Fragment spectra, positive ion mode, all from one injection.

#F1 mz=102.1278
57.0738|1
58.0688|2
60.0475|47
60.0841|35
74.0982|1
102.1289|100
Best ion formula, uncertain: C6H16N+. Observed at 308 s.

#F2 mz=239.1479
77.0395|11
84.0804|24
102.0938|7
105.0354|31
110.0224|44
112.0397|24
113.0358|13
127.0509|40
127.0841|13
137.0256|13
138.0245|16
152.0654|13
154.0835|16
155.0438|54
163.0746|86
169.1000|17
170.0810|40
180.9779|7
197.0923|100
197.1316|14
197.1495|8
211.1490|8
Fragments with one fitting formula: 84.0804 C5H10N+, 77.0395 C6H5+. Observed at 308 s.

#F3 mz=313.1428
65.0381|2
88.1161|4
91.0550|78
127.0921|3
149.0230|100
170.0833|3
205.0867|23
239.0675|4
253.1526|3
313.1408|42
Likely Benzyl butyl phthalate, CCCCOC(=O)c1ccccc1C(=O)OCc1ccccc1 or a close isomer (C19H20O4, [M+H]+). Confidence 0.81. Observed at 308 s.
Peak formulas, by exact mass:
313.1408 precursor
205.0867 C12H13O3+
149.0230 C8H5O3+
91.0550 C7H7+
Candidates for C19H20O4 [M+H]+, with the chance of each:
Benzyl butyl phthalate, CCCCOC(=O)c1ccccc1C(=O)OCc1ccccc1, p=0.45
other, p=0.55

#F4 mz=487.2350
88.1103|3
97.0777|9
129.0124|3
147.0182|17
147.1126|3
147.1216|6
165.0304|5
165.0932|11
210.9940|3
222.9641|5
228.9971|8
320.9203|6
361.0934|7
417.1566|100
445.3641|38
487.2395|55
Best ion formula, uncertain: C24H41O6P2+. This scan alone may not settle the call. Observed at 311 s.

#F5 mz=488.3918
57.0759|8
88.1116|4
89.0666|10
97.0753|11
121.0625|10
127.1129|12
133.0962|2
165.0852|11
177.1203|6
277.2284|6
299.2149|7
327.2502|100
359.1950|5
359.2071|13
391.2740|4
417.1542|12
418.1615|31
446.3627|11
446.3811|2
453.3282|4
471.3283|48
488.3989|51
Composition C27H54NO6+; not identified further. This scan alone may not settle the call. Observed at 311 s.

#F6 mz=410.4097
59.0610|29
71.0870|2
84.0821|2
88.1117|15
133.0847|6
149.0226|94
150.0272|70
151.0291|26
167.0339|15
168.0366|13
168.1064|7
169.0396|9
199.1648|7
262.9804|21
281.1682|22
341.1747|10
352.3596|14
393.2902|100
Fragments with one fitting formula: 88.1117 C5H14N+, 59.0610 C2H7N2+. Observed at 313 s.

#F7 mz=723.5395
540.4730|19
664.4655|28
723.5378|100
Tentatively the lipid SM 34:2;O2 (C39H77N2O6P, [M+Na]+). Confidence 0.56. Observed at 314 s.
Peak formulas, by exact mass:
723.5378 precursor
664.4655 C36H68NNaO6P+ (C3H9N lost)

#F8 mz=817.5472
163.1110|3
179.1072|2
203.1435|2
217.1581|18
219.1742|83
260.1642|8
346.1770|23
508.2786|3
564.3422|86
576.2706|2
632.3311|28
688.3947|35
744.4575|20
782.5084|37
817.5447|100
Ion C48H73N4O7+, likely [M+NH4]+ of C48H69N3O7; structure open. Class: Benzene and substituted derivatives. Confidence 0.74. Observed at 317 s.
Peak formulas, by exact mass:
817.5447 precursor
782.5084 C48H68N3O6+ (H2O + NH3 lost)
744.4575 C44H62N3O7+ (C4H11N lost)
688.3947 C40H54N3O7+
632.3311 C36H46N3O7+
564.3422 C33H46N3O5+
346.1770 C18H24N3O4+
260.1642 C16H22NO2+
219.1742 C15H23O+
217.1581 C15H21O+
Candidates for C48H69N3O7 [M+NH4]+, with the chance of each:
CC(C)(C)c1cc(Cn2c(=O)n(Cc3cc(C(C)(C)C)c(O)c(C(C)(C)C)c3)c(=O)n(C(O)c3cc(C(C)(C)C)c(O)c(C(C)(C)C)c3)c2=O)cc(C(C)(C)C)c1O (in silico), p=0.12
CC(C)(C)c1cc(Cn2c(=O)n(Cc3cc(C(C)(C)C)c(O)c(C(C)(C)C)c3)c(=O)n(Cc3cc(C(C)(C)C)c(O)c(C(C)(C)CO)c3)c2=O)cc(C(C)(C)C)c1O (in silico), p=0.04
other, p=0.84

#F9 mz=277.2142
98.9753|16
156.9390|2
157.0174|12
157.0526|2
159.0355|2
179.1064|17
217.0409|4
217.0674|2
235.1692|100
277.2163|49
Losses from the precursor: C3H6 to 235.1692. Formula candidates: C18H29O2+ (38% of fragment height). Observed at 318 s.

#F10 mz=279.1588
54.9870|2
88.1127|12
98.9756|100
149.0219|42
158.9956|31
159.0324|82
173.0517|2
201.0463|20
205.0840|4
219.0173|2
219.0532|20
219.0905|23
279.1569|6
Reads as calcium adduct ion (CaC10H27N2O4+). Confidence 0.73. Observed at 318 s.

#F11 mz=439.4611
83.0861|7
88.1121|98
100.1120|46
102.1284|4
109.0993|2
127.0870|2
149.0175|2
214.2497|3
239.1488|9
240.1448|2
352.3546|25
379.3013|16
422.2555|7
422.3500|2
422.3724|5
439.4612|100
Best ion formula, uncertain: C28H59N2O+. This scan alone may not settle the call. Confidence 0.85. Observed at 319 s.
Peak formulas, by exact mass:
439.4612 precursor
100.1120 C6H14N+
88.1121 C5H14N+
83.0861 C6H11+

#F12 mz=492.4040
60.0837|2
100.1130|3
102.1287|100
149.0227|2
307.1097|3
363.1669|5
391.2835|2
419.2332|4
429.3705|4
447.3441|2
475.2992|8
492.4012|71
Fragments with one fitting formula: 102.1287 C6H16N+. Formula candidates: C30H54NO4+ (41% of fragment height). Top candidate: [M+H]+ of C30H53NO4. Observed at 322 s.

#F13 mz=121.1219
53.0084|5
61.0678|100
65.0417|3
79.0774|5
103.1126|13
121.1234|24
Best ion formula, uncertain: C6H17O2+. Much of the strong signal is not assigned to this ion. Observed at 323 s.

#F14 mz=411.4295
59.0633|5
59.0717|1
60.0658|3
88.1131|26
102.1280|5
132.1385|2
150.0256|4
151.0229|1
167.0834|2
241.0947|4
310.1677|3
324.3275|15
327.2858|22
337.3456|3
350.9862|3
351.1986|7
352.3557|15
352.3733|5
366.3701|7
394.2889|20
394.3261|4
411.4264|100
Fragments with one fitting formula: 132.1385 C7H18NO+, 102.1280 C6H16N+, 88.1131 C5H14N+. Observed at 324 s.

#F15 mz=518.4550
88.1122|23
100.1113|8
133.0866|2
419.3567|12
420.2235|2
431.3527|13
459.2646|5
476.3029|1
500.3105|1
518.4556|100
Formula candidates: C33H60NO3+ (74% of fragment height). Top candidate: [M+H]+ of C33H59NO3. Assuming C33H60NO3+: fragments: 431.3527 C28H47O3+, 100.1113 C6H14N+, 88.1122 C5H14N+. Observed at 326 s.

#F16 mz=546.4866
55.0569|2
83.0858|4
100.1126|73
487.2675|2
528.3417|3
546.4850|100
Formula candidates: C35H64NO3+ (56% of fragment height). Top candidate: [M+H]+ of C35H63NO3. Assuming C35H64NO3+: fragment formulas: 100.1126 C6H14N+, 83.0858 C6H11+. Observed at 327 s.

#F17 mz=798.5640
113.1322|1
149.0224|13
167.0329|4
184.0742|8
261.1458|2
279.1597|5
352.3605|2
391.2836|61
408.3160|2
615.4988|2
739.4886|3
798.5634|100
Tentatively the lipid PC 36:4;O (C44H80NO9P, [M+H]+). This scan alone may not settle the call. Confidence 0.69. Observed at 327 s.
Peak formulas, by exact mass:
798.5634 precursor
739.4886 C41H72O9P+ (C3H9N lost)
391.2836 C24H39O4+
279.1597 C16H23O4+
184.0742 C5H15NO4P+

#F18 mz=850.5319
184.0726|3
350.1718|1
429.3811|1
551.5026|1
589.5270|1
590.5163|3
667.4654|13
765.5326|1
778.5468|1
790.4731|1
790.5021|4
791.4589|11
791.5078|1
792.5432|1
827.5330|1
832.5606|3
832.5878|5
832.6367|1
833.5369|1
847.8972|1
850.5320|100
Ion C48H78NNaO8P+, likely [M+Na]+ of C48H78NO8P; structure open. Class: Glycerophospholipids. Confidence 0.83. Observed at 328 s.
Peak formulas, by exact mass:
850.5320 precursor
791.4589 C45H69NaO8P+ (C3H9N lost)

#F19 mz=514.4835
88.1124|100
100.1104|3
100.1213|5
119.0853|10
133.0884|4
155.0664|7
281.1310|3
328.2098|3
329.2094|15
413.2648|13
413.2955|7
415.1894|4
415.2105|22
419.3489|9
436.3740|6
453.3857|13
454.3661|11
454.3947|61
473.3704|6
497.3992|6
Fragments with one fitting formula: 119.0853 C9H11+, 88.1124 C5H14N+. Observed at 329 s.

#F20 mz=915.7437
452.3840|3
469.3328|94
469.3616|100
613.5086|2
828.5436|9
Best ion formula, uncertain: C58H100NaO6+. This scan alone may not settle the call. Observed at 330 s.

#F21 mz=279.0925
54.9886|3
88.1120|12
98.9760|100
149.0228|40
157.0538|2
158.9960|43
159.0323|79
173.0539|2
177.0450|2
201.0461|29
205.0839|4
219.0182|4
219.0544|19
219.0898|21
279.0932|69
Composition C18H16OP+; not identified further. Much of the strong signal is not assigned to this ion. Observed at 331 s.

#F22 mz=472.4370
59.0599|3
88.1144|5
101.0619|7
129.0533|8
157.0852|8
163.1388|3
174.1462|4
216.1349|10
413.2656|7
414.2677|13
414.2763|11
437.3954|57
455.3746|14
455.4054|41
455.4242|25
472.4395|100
Best ion formula, uncertain: C28H58NO4+. This scan alone may not settle the call. Observed at 331 s.

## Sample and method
Organism: Rattus norvegicus
Material: plasma
Method: RP LC-QTOF
Sex: Female
Strain: high responder to training (HRT)
Time: 106 week of age
Treatment: untrained control
Dataset: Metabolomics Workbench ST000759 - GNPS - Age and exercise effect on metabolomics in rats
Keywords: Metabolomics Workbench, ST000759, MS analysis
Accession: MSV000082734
